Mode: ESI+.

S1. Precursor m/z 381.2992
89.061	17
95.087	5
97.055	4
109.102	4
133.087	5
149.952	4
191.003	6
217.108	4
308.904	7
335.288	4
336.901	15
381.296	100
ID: Best ion formula, uncertain: C21H42NaO4+. Retention 8.5 min.

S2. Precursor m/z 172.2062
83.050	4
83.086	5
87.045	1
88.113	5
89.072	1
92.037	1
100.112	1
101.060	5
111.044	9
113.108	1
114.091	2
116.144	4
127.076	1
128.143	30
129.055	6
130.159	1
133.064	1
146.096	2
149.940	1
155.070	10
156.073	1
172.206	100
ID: Ion C11H26N+, likely [M+H]+ of C11H25N; structure open. Class: Organonitrogen compounds. This scan alone may not settle the call. Retention 8.6 min.
Fragment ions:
  83.086: C6H11+ loss of C5H15N
  88.113: C5H14N+ loss of C6H12
  116.144: C7H18N+ loss of C4H8
  128.143: C8H18N+ loss of C3H8
  172.206: C11H26N+ precursor

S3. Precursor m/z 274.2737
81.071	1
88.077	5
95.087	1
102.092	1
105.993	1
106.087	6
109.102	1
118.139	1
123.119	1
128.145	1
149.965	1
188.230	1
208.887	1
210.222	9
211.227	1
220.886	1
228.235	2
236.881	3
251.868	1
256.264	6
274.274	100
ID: Best ion formula, uncertain: C16H36NO2+. This scan alone may not settle the call. Retention 8.6 min.
Fragment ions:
  81.071: C6H9+
  95.087: C7H11+
  109.102: C8H13+
  123.119: C9H15+
  210.222: C14H28N+ loss of C2H8O2
  228.235: C14H30NO+ loss of C2H6O
  256.264: C16H34NO+ loss of H2O
  274.274: C16H36NO2+ precursor

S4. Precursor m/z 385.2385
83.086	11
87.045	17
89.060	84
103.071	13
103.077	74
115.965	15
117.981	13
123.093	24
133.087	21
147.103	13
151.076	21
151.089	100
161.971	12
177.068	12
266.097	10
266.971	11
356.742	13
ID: Ion C22H34NaO4+, likely [M+Na]+ of C22H34O4; structure open. This scan alone may not settle the call. Retention 8.6 min.
Candidates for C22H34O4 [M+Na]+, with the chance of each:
  Diheptyl phthalate, CCCCCCCOC(=O)c1ccccc1C(=O)OCCCCCCC (0.09)
  diheptyl benzene-1,4-dicarboxylate, CCCCCCCOC(=O)c1ccc(C(=O)OCCCCCCC)cc1 (0.06)
  Diisoheptyl phthalate, CC(C)CCCCOC(=O)c1ccccc1C(=O)OCCCCC(C)C (0.04)
  something else (0.81)
Fragment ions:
  83.086: C6H11+
  87.045: C4H7O2+
  103.077: C5H11O2+
  147.103: C7H15O3+
  151.076: C9H11O2+

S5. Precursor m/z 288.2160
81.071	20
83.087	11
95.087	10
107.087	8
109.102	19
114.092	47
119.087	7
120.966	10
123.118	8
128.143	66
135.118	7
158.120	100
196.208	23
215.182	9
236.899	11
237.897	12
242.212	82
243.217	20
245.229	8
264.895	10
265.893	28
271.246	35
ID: Mass differences fit CH2O2 to 242.212. Tentative formulas, best first: C15H30NO4+ (63% of fragment height). If right, neutral C15H29NO4, [M+H]+. Assuming C15H30NO4+: peaks explained: 242.212 C14H28NO2+, 196.208 C13H26N+, 158.120 C8H16NO2+, 135.118 C10H15+, 128.143 C8H18N+, 123.118 C9H15+, 119.087 C9H11+, 114.092 C6H12NO+, 109.102 C8H13+, 107.087 C8H11+, 95.087 C7H11+, 83.087 C6H11+, 81.071 C6H9+. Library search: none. Retention 8.6 min.

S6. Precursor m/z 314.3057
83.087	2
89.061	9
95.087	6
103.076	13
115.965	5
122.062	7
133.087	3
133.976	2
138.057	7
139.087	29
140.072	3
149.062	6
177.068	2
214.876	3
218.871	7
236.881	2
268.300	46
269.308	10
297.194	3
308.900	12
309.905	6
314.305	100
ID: Best ion formula, uncertain: C19H40NO2+. This spectrum alone may not be enough to confirm it. Retention 8.6 min.
Candidates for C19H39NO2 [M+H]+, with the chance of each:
  CCCCCCCCCCCCCNC(C(=O)O)C(C)CC (0.10)
  something else (0.90)
Fragment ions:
  83.087: C6H11+
  95.087: C7H11+
  103.076: C5H11O2+
  268.300: C18H38N+ loss of CH2O2
  314.305: C19H40NO2+ precursor

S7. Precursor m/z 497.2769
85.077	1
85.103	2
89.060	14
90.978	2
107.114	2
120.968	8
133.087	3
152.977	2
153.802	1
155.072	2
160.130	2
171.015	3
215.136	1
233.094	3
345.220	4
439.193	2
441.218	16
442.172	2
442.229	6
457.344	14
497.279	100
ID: Ion formula C28H43NaO4P+; adduct and structure open. Another ion of the same compound would help confirm this. Retention 8.7 min.

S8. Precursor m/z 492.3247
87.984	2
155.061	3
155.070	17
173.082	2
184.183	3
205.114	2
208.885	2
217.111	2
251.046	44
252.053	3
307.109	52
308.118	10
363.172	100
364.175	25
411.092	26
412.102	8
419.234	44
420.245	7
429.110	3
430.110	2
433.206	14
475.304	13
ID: Tentatively bis(2,4-ditert-butylphenyl) hydrogen phosphate, CC(C)(C)c1ccc(OP(=O)(O)Oc2ccc(C(C)(C)C)cc2C(C)(C)C)c(C(C)(C)C)c1 (C28H43O4P, [M+NH4]+). Class: Organic phosphoric acids and derivatives. Retention 8.8 min.
Candidates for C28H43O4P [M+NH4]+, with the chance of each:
  bis(2,4-ditert-butylphenyl) hydrogen phosphate, CC(C)(C)c1ccc(OP(=O)(O)Oc2ccc(C(C)(C)C)cc2C(C)(C)C)c(C(C)(C)C)c1 (0.62)
  bis(2,6-ditert-butylphenyl) hydrogen phosphate, CC(C)(C)c1cccc(C(C)(C)C)c1OP(=O)(O)Oc1c(C(C)(C)C)cccc1C(C)(C)C (0.04)
  bis(3,5-ditert-butylphenyl) hydrogen phosphate, CC(C)(C)c1cc(OP(=O)(O)Oc2cc(C(C)(C)C)cc(C(C)(C)C)c2)cc(C(C)(C)C)c1 (0.03)
  something else (0.31)
Fragment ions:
  251.046: C12H12O4P+
  307.109: C16H20O4P+
  363.172: C20H28O4P+
  419.234: C24H36O4P+ loss of C4H11N

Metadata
Source: Homo sapiens
MS platform: Q Exactive
Study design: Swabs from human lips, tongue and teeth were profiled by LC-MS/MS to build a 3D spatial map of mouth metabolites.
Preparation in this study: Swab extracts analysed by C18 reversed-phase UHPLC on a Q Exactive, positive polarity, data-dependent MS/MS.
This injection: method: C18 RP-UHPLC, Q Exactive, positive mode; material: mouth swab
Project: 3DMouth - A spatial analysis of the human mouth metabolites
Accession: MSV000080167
